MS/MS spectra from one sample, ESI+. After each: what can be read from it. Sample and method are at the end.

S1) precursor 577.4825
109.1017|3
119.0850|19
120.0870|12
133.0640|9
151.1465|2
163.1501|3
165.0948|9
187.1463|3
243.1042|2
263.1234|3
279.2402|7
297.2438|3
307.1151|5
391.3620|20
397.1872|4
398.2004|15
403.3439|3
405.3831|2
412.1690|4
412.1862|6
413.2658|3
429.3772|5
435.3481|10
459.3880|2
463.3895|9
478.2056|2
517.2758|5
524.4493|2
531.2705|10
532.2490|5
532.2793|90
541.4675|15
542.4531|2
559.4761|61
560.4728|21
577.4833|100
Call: Best ion formula, uncertain: C36H65O5+. A better scan would help confirm this. Retention time: 3.5 min.

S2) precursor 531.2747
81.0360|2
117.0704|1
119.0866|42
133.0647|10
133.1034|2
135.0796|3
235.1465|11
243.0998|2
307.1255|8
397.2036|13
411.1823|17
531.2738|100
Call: Best ion formula, uncertain: C33H39O6+. Another ion of the same compound would help confirm this. Confidence 0.81. Retention time: 3.5 min.
Annotated peaks: 531.2738 precursor | 411.1823 C24H27O6+ | 397.2036 C24H29O5+ | 133.0647 C9H9O+ | 119.0866 C9H11+

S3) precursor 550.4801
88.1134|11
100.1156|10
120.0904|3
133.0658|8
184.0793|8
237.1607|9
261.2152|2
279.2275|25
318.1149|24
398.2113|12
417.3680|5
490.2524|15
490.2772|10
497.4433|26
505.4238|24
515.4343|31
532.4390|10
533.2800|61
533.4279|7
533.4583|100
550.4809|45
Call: Best ion formula, uncertain: C34H64NO4+. A better scan would help confirm this. Retention time: 3.5 min.

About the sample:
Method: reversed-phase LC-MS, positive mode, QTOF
Run type: pooled QC
Dataset: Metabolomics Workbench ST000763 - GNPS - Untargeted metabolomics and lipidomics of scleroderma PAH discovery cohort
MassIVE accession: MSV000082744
